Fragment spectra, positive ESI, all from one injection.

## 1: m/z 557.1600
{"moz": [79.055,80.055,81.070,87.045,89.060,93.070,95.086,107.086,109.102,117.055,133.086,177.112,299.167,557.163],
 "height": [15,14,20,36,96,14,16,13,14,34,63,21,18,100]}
Fragments with one fitting formula: 89.060 C4H9O2+, 87.045 C4H7O2+, 81.070 C6H9+, 79.055 C6H7+. Candidate ion formulas, none certain: C35H25O7+ 0.11. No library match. It comes off at 4.0 min.

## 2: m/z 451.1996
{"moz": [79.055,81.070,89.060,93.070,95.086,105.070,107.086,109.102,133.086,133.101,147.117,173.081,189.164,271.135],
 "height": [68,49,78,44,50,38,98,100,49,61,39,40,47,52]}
Tentative composition C20H35O9S+. (p = 0.88). It comes off at 3.8 min.
Peak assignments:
  79.055 C6H7+
  81.070 C6H9+
  89.060 C4H9O2+
  93.070 C7H9+
  95.086 C7H11+
  105.070 C8H9+
  107.086 C8H11+
  109.102 C8H13+
  147.117 C11H15+
  173.081 C8H13O4+
  189.164 C14H21+
  271.135 C14H23O3S+

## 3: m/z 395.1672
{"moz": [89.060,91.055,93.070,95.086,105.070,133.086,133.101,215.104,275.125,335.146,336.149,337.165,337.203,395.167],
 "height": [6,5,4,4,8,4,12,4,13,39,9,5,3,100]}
Likely formula C18H28O8 ([M+Na]+, ion C18H28NaO8+). (p = 0.82). It comes off at 4.3 min.
Peak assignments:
  89.060 C4H9O2+
  91.055 C7H7+
  93.070 C7H9+
  95.086 C7H11+
  105.070 C8H9+
  215.104 C12H16NaO2+
  275.125 C14H20NaO4+
  335.146 C16H24NaO6+ (loss of C2H4O2)
  395.167 precursor

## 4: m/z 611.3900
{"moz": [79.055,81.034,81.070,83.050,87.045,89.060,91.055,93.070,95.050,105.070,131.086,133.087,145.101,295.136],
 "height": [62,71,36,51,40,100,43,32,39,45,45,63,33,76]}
Fragments with one fitting formula: 89.060 C4H9O2+, 87.045 C4H7O2+, 81.070 C6H9+, 79.055 C6H7+. No formula scored well. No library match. It comes off at 3.8 min.

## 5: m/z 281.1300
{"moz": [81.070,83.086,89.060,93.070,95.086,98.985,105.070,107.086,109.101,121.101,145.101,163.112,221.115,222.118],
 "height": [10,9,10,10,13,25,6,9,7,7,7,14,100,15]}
Fragments with one fitting formula: 93.070 C7H9+, 89.060 C4H9O2+, 83.086 C6H11+, 81.070 C6H9+. No formula scored well. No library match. It comes off at 4.2 min.

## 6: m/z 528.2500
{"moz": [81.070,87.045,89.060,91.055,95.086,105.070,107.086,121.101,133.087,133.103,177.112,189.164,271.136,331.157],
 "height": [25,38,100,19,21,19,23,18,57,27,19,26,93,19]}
Fragments with one fitting formula: 89.060 C4H9O2+, 87.045 C4H7O2+, 81.070 C6H9+. No formula scored well. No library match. It comes off at 3.8 min.

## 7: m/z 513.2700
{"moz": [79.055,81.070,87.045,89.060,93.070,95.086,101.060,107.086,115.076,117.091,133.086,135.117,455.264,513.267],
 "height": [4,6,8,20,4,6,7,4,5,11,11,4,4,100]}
Fragments with one fitting formula: 89.060 C4H9O2+, 87.045 C4H7O2+, 81.070 C6H9+, 79.055 C6H7+. Candidate ion formulas, none certain: C26H41O10+ 0.15. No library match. It comes off at 4.4 min.

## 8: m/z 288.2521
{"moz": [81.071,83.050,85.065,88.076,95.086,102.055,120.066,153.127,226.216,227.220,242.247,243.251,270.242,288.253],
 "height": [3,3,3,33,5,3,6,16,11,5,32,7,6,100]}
Tentative composition C16H34NO3+. (p = 0.75). It comes off at 4.4 min.
Peak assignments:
  81.071 C6H9+
  83.050 C5H7O+
  85.065 C5H9O+
  88.076 C4H10NO+
  95.086 C7H11+
  102.055 C4H8NO2+
  120.066 C4H10NO3+
  153.127 C10H17O+
  226.216 C14H28NO+ (loss of C2H6O2)
  242.247 C15H32NO+ (loss of CH2O2)
  270.242 C16H32NO2+ (loss of H2O)
  288.253 precursor

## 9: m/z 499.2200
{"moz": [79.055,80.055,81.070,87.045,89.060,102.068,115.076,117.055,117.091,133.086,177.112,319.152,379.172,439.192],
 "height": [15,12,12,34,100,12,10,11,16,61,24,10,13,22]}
Fragments with one fitting formula: 89.060 C4H9O2+, 87.045 C4H7O2+, 81.070 C6H9+, 79.055 C6H7+. Candidate ion formulas, none certain: C24H35O11+ 0.11. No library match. It comes off at 3.8 min.

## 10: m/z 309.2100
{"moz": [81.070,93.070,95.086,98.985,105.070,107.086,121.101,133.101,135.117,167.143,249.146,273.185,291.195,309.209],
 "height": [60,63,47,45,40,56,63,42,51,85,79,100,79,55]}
Fragments with one fitting formula: 81.070 C6H9+. No formula scored well. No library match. It comes off at 4.5 min.

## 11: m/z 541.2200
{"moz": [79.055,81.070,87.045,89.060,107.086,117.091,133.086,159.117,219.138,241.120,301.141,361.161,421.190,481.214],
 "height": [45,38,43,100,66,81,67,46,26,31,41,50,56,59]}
Likely formula C24H38O12 ([M+Na]+, ion C24H38NaO12+). Another ion of the same compound would help confirm this. (p = 0.75). It comes off at 4.2 min.
Peak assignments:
  79.055 C6H7+
  81.070 C6H9+
  87.045 C4H7O2+
  89.060 C4H9O2+
  107.086 C8H11+
  117.091 C6H13O2+
  159.117 C12H15+
  301.141 C16H22NaO4+
  361.161 C18H26NaO6+
  421.190 C22H29O8+

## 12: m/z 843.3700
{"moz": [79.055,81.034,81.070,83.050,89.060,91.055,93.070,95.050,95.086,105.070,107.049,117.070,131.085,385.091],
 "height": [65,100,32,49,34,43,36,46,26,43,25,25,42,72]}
Tentative composition C40H59O19+. Another ion of the same compound would help confirm this. (p = 0.64). It comes off at 4.1 min.
Peak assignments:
  79.055 C6H7+
  81.034 C5H5O+
  81.070 C6H9+
  83.050 C5H7O+
  89.060 C4H9O2+
  91.055 C7H7+
  93.070 C7H9+
  95.050 C6H7O+
  95.086 C7H11+
  105.070 C8H9+
  107.049 C7H7O+
  117.070 C9H9+
  131.085 C10H11+
  385.091 C20H17O8+

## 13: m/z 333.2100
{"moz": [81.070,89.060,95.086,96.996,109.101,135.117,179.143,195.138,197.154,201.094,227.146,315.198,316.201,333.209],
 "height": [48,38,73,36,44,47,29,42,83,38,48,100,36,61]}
Mass differences fit H2O to 315.198. Candidate ion formulas, none certain: C17H33O4S+ 0.84. If right, neutral C17H32O4S, [M+H]+. Under C17H33O4S+: main product ions: 315.198 C17H31O3S+, 227.146 C13H23OS+, 201.094 C10H17O2S+, 197.154 C12H21O2+, 195.138 C12H19O2+, 179.143 C12H19O+, 135.117 C10H15+, 109.101 C8H13+, 96.996 CH5O3S+, 95.086 C7H11+, 81.070 C6H9+. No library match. It comes off at 4.5 min.

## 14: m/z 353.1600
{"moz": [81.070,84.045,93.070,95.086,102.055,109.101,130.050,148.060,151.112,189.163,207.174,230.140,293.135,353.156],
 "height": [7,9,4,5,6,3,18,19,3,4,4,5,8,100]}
Likely formula C16H26O7 ([M+Na]+, ion C16H26NaO7+). This scan alone may not settle the call. (p = 0.84). It comes off at 4.2 min.
Peak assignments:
  81.070 C6H9+
  93.070 C7H9+
  95.086 C7H11+
  109.101 C8H13+
  151.112 C10H15O+
  293.135 C14H22NaO5+ (loss of C2H4O2)
  353.156 precursor

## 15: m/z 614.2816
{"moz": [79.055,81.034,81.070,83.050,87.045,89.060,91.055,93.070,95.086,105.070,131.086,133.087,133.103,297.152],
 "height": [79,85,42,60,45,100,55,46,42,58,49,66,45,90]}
Tentative composition C29H44NO13+. (p = 0.53). It comes off at 3.8 min.
Peak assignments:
  79.055 C6H7+
  81.034 C5H5O+
  81.070 C6H9+
  83.050 C5H7O+
  87.045 C4H7O2+
  89.060 C4H9O2+
  91.055 C7H7+
  93.070 C7H9+
  95.086 C7H11+
  105.070 C8H9+
  131.086 C10H11+

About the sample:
Source: Homo sapiens
Acquired on: Q Exactive
Preparation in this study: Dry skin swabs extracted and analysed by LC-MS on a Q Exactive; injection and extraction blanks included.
Clinical group: post rupture
Time: 6 days since placement
Material: skin swab, left hip (dry swab)
Title: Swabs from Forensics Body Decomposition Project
